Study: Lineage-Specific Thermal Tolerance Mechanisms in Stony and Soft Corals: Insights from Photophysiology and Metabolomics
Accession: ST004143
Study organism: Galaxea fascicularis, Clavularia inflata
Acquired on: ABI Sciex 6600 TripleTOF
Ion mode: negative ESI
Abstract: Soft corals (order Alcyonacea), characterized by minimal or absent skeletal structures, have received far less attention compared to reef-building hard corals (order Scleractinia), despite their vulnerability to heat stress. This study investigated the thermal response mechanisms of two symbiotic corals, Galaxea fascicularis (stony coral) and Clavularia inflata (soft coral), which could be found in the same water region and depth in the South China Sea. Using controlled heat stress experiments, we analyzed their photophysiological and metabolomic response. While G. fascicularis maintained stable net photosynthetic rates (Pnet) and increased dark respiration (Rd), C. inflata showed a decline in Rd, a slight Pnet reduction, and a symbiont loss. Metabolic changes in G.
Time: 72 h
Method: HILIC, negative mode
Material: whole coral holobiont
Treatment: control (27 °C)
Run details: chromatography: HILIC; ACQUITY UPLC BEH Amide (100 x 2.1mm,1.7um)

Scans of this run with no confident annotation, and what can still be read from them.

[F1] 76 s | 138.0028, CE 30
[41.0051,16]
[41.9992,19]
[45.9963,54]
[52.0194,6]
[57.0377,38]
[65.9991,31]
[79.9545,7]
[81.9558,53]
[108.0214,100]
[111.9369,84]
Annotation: Low-mass fragments fit 52.0194 C3H2N-. The spectrum may be mixed.

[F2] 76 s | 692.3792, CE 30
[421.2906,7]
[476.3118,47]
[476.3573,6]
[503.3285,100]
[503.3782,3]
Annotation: Tentative formulas, best first: C40H54NO9-, score 0.19.

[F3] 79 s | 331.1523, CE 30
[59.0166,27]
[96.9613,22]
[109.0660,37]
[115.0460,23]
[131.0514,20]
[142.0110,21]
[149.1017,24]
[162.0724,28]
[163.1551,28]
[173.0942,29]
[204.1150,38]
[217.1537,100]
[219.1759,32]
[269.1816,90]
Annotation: Low-mass fragments fit 163.1551 C6H19N4O-. The spectrum may be mixed.

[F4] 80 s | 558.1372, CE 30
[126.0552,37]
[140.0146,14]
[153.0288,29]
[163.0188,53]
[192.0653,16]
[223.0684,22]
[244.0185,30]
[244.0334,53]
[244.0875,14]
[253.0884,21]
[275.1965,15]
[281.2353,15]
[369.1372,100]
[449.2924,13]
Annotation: Tentative formulas, best first: C22H28N3O12S-, score 0.12. The spectrum may be mixed.

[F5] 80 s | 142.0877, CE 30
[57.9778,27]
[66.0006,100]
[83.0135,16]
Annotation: Best ion formula, uncertain: C7H12NO2-. Some main peaks are unassigned, so the spectrum may be mixed. The spectrum may be mixed.

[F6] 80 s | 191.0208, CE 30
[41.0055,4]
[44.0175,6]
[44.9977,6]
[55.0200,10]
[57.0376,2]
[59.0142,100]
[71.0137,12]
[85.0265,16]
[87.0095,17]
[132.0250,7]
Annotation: Best ion formula, uncertain: C6H7O7-. The spectrum may be mixed.
Peak formulas, by exact mass: 44.9977 = CHO2- | 55.0200 = C3H3O- | 59.0142 = C2H3O2- | 71.0137 = C3H3O2- | 87.0095 = C3H3O3-

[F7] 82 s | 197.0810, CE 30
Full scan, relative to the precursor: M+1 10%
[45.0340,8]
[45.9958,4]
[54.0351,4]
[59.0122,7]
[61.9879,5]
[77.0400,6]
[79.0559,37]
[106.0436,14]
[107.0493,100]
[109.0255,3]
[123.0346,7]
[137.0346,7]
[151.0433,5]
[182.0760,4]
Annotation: C10H13O4-; most likely C10H14O4 as [M-H]-. No structure assigned. Class: Carboxylic acids and derivatives.
Peak formulas, by exact mass: 45.0340 = C2H5O- | 59.0122 = C2H3O2- | 77.0400 = C6H5- | 79.0559 = C6H7- | 107.0493 = C7H7O-

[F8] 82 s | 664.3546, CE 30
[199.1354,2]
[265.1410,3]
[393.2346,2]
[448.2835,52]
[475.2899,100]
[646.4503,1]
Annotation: Tentative formulas, best first: C31H54NO14-, score 0.29.

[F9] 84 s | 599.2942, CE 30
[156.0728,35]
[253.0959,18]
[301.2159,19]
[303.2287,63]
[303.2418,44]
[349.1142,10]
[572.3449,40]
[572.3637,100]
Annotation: Best ion formula, uncertain: C31H48ClO9-. Another ion of the same compound would help confirm this. Some main peaks are unassigned, so the spectrum may be mixed. The spectrum may be mixed.

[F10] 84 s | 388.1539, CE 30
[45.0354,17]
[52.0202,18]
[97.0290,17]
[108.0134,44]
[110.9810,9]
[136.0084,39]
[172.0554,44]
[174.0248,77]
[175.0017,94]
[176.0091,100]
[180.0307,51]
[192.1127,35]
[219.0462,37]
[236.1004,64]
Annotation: Low-mass fragments fit 52.0202 C3H2N-, 45.0354 C2H5O-. Tentative formulas, best first: C16H26N3O6S-, score 0.17. The spectrum may be mixed.

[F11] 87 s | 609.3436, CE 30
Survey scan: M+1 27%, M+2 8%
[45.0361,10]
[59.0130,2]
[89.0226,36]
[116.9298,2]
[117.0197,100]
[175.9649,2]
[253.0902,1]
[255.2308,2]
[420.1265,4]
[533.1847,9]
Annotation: Low-mass fragments fit 89.0226 C3H5O3-, 45.0361 C2H5O-. Often a marker: 89.0226 (lactate); isomers are possible. Tentative formulas, best first: C36H49O8-, score 0.40; C33H53O8S-, score 0.32; C29H53O13-, score 0.27.

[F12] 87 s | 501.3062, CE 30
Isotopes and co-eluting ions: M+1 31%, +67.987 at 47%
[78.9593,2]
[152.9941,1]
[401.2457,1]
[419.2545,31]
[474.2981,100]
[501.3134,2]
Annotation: Neutral losses: HCN to 474.2981. Tentative formulas, best first: C27H41N4O5-, score 0.14.

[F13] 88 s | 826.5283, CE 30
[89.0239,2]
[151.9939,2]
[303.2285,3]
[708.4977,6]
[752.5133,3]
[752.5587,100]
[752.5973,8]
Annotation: Best ion formula, uncertain: C42H75F3NO11-. Another ion of the same compound would help confirm this. Some main peaks are unassigned, so the spectrum may be mixed. The spectrum may be mixed.

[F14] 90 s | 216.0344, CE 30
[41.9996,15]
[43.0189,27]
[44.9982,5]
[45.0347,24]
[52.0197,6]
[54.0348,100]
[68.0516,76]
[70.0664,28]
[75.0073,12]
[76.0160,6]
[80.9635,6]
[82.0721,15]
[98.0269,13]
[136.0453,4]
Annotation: Tentative formulas, best first: C8H10NO4S-, score 0.55. If right, neutral C8H11NO4S, [M-H]-. Under C8H10NO4S-: fragments: 80.9635 HO3S-, 75.0073 C2H3O3-, 70.0664 C4H8N-, 68.0516 C4H6N-, 54.0348 C3H4N-, 52.0197 C3H2N-, 45.0347 C2H5O-, 44.9982 CHO2-, 43.0189 C2H3O-, 41.9996 CNO-.

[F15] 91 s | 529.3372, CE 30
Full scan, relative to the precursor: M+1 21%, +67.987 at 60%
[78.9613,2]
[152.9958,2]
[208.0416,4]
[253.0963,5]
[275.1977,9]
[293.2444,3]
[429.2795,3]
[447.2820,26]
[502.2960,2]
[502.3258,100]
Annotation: Neutral losses: HCN to 502.3258. Tentative formulas, best first: C29H45N4O5-, score 0.12.

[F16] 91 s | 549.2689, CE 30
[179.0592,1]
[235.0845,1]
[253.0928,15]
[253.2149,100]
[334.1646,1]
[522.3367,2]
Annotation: Tentative formulas, best first: C29H41O10-, score 0.46.

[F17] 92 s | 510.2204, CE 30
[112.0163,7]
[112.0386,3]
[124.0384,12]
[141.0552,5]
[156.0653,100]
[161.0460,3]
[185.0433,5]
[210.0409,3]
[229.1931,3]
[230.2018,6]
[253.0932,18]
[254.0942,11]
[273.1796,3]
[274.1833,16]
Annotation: Tentative formulas, best first: C21H36NO13-, score 0.47.

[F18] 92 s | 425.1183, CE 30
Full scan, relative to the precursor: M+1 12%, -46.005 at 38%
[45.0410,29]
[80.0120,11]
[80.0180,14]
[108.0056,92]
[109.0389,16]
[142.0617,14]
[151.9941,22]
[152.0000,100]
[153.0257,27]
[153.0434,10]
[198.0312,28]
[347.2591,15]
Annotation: Tentative formulas, best first: C18H21N2O10-, score 0.29.

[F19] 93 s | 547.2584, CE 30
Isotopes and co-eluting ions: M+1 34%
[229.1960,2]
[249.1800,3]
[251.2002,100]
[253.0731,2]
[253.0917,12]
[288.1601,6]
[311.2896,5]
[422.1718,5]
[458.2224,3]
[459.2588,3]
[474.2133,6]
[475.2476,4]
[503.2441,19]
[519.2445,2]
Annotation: Tentative formulas, best first: C35H35N2O4-, score 0.08.

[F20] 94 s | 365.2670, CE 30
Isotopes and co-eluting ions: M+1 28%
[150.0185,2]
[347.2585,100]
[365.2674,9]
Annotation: Best ion formula, uncertain: C22H37O4-.
Peak formulas, by exact mass: 347.2585 = C22H35O3- | 365.2674 = precursor

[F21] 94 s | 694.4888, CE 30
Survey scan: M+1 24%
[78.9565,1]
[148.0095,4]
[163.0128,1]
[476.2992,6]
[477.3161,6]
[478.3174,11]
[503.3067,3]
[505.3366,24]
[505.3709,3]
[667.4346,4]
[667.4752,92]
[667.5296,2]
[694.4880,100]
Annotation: Neutral losses: HCN to 667.4752. Tentative formulas, best first: C39H68NO9-, score 0.64. If right, neutral C39H69NO9, [M-H]-. Under C39H68NO9-: main product ions: 667.4752 C38H67O9-, 505.3366 C26H49O9-, 478.3174 C27H44NO6-, 477.3161 C28H45O6-, 476.2992 C27H42NO6-.

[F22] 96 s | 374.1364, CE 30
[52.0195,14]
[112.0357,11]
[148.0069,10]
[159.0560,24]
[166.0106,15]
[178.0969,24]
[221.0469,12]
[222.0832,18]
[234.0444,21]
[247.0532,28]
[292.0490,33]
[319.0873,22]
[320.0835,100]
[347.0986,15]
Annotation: Low-mass fragments fit 52.0195 C3H2N-. The spectrum may be mixed.

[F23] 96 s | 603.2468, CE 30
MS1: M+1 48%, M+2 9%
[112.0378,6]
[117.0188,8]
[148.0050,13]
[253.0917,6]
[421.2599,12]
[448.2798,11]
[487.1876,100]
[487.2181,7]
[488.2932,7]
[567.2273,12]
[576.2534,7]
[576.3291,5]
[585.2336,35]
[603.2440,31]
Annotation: Neutral losses: H2O to 585.2336, 2 H2O to 567.2273. Tentative formulas, best first: C29H39N4O8S-, score 0.12.

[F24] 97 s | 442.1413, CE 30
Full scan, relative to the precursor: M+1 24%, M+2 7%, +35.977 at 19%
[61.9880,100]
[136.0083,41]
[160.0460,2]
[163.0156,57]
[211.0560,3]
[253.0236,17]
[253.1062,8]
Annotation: Tentative formulas, best first: C22H24N3O5S-, score 0.25.

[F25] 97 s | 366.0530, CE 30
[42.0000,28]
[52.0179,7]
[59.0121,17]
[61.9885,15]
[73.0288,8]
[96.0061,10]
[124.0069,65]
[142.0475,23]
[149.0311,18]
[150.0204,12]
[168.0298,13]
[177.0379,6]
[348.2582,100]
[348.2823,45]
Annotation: Low-mass fragments fit 73.0288 C3H5O2-, 59.0121 C2H3O2-, 52.0179 C3H2N-. The spectrum may be mixed.

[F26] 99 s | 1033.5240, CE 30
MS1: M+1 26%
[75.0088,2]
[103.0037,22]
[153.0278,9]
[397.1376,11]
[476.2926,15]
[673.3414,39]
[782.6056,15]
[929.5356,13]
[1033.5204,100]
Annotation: Low-mass fragments fit 103.0037 C3H3O4-, 75.0088 C2H3O3-.

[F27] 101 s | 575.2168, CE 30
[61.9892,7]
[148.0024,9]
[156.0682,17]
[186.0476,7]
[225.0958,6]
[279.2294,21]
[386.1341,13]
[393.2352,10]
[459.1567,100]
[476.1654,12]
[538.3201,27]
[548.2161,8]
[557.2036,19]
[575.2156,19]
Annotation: Neutral losses: H2O to 557.2036. Tentative formulas, best first: C35H31N2O6-, score 0.62; C27H35N4O8S-, score 0.15. If right, neutral C35H32N2O6, [M-H]-. Under C35H31N2O6-: assigned ions: 557.2036 C35H29N2O5-, 476.1654 C34H22NO2-, 156.0682 C7H10NO3-.

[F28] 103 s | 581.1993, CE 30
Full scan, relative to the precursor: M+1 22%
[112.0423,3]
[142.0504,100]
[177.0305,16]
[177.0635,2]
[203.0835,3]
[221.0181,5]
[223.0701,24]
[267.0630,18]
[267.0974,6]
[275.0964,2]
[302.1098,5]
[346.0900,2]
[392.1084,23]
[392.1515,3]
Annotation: Tentative formulas, best first: C26H33N2O13-, score 0.11.

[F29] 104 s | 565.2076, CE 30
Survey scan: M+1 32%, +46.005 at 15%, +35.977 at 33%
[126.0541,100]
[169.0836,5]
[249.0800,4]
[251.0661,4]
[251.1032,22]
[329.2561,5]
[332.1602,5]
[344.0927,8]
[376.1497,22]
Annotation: Tentative formulas, best first: C18H38N4O14P-, score 0.08.
